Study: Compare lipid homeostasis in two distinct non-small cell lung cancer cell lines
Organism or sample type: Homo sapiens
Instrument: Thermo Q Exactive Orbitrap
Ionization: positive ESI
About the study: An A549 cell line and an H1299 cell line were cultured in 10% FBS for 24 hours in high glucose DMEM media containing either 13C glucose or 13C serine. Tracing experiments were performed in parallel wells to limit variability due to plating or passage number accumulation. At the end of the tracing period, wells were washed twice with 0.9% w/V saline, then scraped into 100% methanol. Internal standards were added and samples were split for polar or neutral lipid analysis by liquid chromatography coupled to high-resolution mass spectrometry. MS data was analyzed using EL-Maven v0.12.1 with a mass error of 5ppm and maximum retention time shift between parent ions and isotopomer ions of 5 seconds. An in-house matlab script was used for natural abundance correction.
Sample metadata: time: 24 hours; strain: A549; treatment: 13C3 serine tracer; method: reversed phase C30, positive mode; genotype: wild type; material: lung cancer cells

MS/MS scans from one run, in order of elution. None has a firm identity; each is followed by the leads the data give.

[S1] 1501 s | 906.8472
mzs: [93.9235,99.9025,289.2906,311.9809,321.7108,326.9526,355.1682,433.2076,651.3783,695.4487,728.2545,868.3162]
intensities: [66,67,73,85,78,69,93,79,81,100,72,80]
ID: Ion formula probably C57H112NO6+. Some main peaks are unassigned, so the spectrum may be mixed.

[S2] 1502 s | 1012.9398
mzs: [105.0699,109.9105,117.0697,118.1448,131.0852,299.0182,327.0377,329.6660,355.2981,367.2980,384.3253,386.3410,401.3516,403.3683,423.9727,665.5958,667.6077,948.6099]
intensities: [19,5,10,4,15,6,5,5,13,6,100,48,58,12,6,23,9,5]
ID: Small ions: 131.0852 C10H11+, 117.0697 C9H9+, 105.0699 C8H9+.

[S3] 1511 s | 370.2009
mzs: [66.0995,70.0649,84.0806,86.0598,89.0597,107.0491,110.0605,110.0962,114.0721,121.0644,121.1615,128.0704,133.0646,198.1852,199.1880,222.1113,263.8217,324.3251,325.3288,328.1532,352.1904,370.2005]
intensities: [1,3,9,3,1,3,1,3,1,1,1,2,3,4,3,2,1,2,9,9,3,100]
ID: Composition C22H28NO4+; not identified further. (p = 0.94).
Peak formulas, by exact mass: 370.2005 = C22H28NO4+ (precursor); 352.1904 = C22H26NO3+ loss of H2O; 328.1532 = C19H22NO4+ loss of C3H6; 222.1113 = C12H16NO3+; 133.0646 = C9H9O+; 128.0704 = C6H10NO2+; 121.0644 = C8H9O+; 110.0962 = C7H12N+; 110.0605 = C6H8NO+; 107.0491 = C7H7O+; 86.0598 = C4H8NO+; 84.0806 = C5H10N+; 70.0649 = C4H8N+

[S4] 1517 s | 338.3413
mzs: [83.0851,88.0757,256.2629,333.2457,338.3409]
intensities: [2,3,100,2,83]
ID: Ion C22H44NO+, likely [M+H]+ of C22H43NO; structure open. (p = 0.74).
Candidates for C22H43NO [M+H]+, with the chance of each: N-cyclohexylhexadecanamide, CCCCCCCCCCCCCCCC(=O)NC1CCCCC1: 11%; something else: 89%
Peak formulas, by exact mass: 338.3409 = C22H44NO+ (precursor); 256.2629 = C16H34NO+ loss of C6H10

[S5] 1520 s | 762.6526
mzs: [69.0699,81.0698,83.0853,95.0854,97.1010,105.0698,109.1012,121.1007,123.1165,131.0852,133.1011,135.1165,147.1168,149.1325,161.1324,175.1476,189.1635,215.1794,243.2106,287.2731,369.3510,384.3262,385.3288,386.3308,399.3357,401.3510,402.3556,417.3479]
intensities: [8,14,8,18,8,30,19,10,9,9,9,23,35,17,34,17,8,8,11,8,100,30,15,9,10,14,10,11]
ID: Small ions: 161.1324 C12H17+, 149.1325 C11H17+, 147.1168 C11H15+, 135.1165 C10H15+, 133.1011 C10H13+, 131.0852 C10H11+, 123.1165 C9H15+, 121.1007 C9H13+, 109.1012 C8H13+, 105.0698 C8H9+, 97.1010 C7H13+, 95.0854 C7H11+, 83.0853 C6H11+, 81.0698 C6H9+, 69.0699 C5H9+.

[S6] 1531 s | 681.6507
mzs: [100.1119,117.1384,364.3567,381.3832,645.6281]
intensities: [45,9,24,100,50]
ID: Tentatively CCCCCCC(O)CCCCCCCCCCC(=O)NCCCCCCNC(=O)CCCCCCCCCCC(O)CCCCCC or a related isomer (C42H84N2O4, [M+H]+). Likely class: Fatty Acyls. (p = 0.51).
Candidates for C42H84N2O4 [M+H]+, with the chance of each: CCCCCCC(O)CCCCCCCCCCC(=O)NCCCCCCNC(=O)CCCCCCCCCCC(O)CCCCCC: 51%; something else: 49%
Peak formulas, by exact mass: 645.6281 = C42H81N2O2+ loss of 2 H2O; 381.3832 = C24H49N2O+; 364.3567 = C24H46NO+; 117.1384 = C6H17N2+; 100.1119 = C6H14N+

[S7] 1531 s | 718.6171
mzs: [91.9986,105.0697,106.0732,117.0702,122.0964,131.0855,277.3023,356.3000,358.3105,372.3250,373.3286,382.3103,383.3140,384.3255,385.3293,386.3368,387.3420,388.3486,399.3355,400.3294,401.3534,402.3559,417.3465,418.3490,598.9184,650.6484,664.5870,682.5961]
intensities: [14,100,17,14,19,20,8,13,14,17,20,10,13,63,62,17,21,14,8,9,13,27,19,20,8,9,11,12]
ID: Losses from the precursor: 2 H2O to 682.5961, 3 H2O to 664.5870. Small ions: 131.0855 C10H11+, 122.0964 C8H12N+, 117.0702 C9H9+, 105.0697 C8H9+.

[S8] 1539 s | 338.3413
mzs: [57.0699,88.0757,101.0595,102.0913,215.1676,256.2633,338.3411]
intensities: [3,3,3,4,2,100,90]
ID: [M+H]+ of C22H43NO; probably N-cyclohexylhexadecanamide, CCCCCCCCCCCCCCCC(=O)NC1CCCCC1 or a near isomer. Likely class: Fatty Acyls. (p = 0.73).
Candidates for C22H43NO [M+H]+, with the chance of each: N-cyclohexylhexadecanamide, CCCCCCCCCCCCCCCC(=O)NC1CCCCC1: 73%; something else: 27%
Peak formulas, by exact mass: 338.3411 = C22H44NO+ (precursor); 256.2633 = C16H34NO+ loss of C6H10; 102.0913 = C5H12NO+

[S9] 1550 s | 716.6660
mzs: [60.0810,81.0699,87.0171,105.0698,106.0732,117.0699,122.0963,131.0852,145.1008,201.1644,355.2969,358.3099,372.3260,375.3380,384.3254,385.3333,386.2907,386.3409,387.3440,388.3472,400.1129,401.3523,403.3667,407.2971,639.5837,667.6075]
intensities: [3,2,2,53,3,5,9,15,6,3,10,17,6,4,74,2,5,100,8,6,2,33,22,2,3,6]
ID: Small ions: 145.1008 C11H13+, 131.0852 C10H11+, 122.0963 C8H12N+, 117.0699 C9H9+, 105.0698 C8H9+.

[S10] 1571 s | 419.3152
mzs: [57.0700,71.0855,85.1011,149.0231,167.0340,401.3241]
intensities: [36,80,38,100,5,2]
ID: Tentative formulas, best first: C26H43O4+ 0.86. If C26H43O4+: fragment formulas: 167.0340 C8H7O4+, 149.0231 C8H5O3+, 85.1011 C6H13+, 71.0855 C5H11+, 57.0700 C4H9+. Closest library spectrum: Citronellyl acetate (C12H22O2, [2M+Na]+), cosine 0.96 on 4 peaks; too weak to name it.

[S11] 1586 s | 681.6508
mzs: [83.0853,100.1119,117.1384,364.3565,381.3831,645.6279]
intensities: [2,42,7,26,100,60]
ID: Tentatively CCCCCCC(O)CCCCCCCCCCC(=O)NCCCCCCNC(=O)CCCCCCCCCCC(O)CCCCCC or a related isomer (C42H84N2O4, [M+H]+). Likely class: Fatty Acyls. (p = 0.51).
Candidates for C42H84N2O4 [M+H]+, with the chance of each: CCCCCCC(O)CCCCCCCCCCC(=O)NCCCCCCNC(=O)CCCCCCCCCCC(O)CCCCCC: 51%; something else: 49%
Peak formulas, by exact mass: 645.6279 = C42H81N2O2+ loss of 2 H2O; 381.3831 = C24H49N2O+; 364.3565 = C24H46NO+; 117.1384 = C6H17N2+; 100.1119 = C6H14N+

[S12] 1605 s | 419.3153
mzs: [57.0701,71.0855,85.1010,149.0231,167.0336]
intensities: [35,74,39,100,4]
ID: Tentative formulas, best first: C26H43O4+ 0.88. If C26H43O4+: assigned ions: 167.0336 C8H7O4+, 149.0231 C8H5O3+, 85.1010 C6H13+, 71.0855 C5H11+, 57.0701 C4H9+. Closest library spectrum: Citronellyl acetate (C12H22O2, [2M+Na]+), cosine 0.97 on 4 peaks; too weak to name it.

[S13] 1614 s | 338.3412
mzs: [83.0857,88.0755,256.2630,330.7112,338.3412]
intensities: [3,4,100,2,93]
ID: Ion C22H44NO+, likely [M+H]+ of C22H43NO; structure open. (p = 0.74).
Candidates for C22H43NO [M+H]+, with the chance of each: N-cyclohexylhexadecanamide, CCCCCCCCCCCCCCCC(=O)NC1CCCCC1: 11%; something else: 89%
Peak formulas, by exact mass: 338.3412 = C22H44NO+ (precursor); 256.2630 = C16H34NO+ loss of C6H10

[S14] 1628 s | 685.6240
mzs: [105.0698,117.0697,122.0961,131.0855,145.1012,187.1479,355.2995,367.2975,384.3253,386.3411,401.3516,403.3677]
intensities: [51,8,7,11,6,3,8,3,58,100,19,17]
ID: Ion formula probably C44H81N2O3+. (p = 0.67).
Candidates for C44H80N2O3 [M+H]+, with the chance of each: CCCCCCCCCCCCCCCCCC(=O)NCc1cccc(CNC(=O)CCCCCCCCCCC(O)CCCCCC)c1: 15%; CCCCCCCCCCCCCCCCCC(=O)NCc1ccc(CNC(=O)CCCCCCCCCCC(O)CCCCCC)cc1 (in silico): 4%; something else: 81%
Peak formulas, by exact mass: 403.3677 = C26H47N2O+; 401.3516 = C26H45N2O+; 386.3411 = C26H44NO+; 384.3253 = C26H42NO+; 355.2995 = C25H39O+; 145.1012 = C11H13+; 131.0855 = C10H11+; 122.0961 = C8H12N+; 117.0697 = C9H9+; 105.0698 = C8H9+

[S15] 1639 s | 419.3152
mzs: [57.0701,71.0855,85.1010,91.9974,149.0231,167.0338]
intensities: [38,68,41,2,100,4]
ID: Tentative formulas, best first: C26H43O4+ 0.88. The first would be C26H42O4 as [M+H]+. If C26H43O4+: fragment formulas: 149.0231 C8H5O3+, 85.1010 C6H13+, 71.0855 C5H11+, 57.0701 C4H9+. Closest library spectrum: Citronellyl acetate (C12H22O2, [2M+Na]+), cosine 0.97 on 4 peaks; too weak to name it.

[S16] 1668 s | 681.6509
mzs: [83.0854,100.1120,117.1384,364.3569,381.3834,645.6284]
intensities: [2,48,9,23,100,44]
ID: Tentatively CCCCCCC(O)CCCCCCCCCCC(=O)NCCCCCCNC(=O)CCCCCCCCCCC(O)CCCCCC or a related isomer (C42H84N2O4, [M+H]+). Likely class: Fatty Acyls. (p = 0.51).
Candidates for C42H84N2O4 [M+H]+, with the chance of each: CCCCCCC(O)CCCCCCCCCCC(=O)NCCCCCCNC(=O)CCCCCCCCCCC(O)CCCCCC: 51%; something else: 49%
Peak formulas, by exact mass: 645.6284 = C42H81N2O2+ loss of 2 H2O; 381.3834 = C24H49N2O+; 364.3569 = C24H46NO+; 117.1384 = C6H17N2+; 100.1120 = C6H14N+

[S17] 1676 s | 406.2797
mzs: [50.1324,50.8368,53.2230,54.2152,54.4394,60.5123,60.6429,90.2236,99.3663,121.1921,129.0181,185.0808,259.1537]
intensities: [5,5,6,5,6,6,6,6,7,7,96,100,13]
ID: Ion C20H40NO7+, likely [M+NH4]+ of C20H36O7; structure open. Likely class: Carboxylic acids and derivatives. (p = 0.99).
Candidates for C20H36O7 [M+NH4]+, with the chance of each: CCCCCCOC(=O)C(O)(CC(=O)OCCCC)CC(=O)OCCCC: 28%; CCCCCCOC(=O)CC(O)(CC(=O)OCCCC)C(=O)OCCCC (in silico): 15%; tributyl 2-ethoxypropane-1,2,3-tricarboxylate, CCCCOC(=O)CC(CC(=O)OCCCC)(OCC)C(=O)OCCCC: 4%; something else: 53%
Peak formulas, by exact mass: 259.1537 = C13H23O5+; 185.0808 = C9H13O4+; 129.0181 = C5H5O4+

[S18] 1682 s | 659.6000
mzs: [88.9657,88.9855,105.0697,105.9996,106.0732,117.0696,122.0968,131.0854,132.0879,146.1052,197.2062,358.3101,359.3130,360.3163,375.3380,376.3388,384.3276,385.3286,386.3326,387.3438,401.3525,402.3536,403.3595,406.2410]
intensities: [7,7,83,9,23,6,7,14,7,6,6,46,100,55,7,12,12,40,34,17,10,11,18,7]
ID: Small ions: 131.0854 C10H11+, 122.0968 C8H12N+, 117.0696 C9H9+, 105.0697 C8H9+.

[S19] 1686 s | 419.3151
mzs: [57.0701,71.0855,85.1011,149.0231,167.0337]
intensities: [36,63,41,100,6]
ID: Tentative formulas, best first: C26H43O4+ 0.89. The first would be C26H42O4 as [M+H]+. If C26H43O4+: main product ions: 167.0337 C8H7O4+, 149.0231 C8H5O3+, 85.1011 C6H13+, 71.0855 C5H11+, 57.0701 C4H9+. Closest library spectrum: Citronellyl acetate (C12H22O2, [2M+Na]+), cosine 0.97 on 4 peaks; too weak to name it.
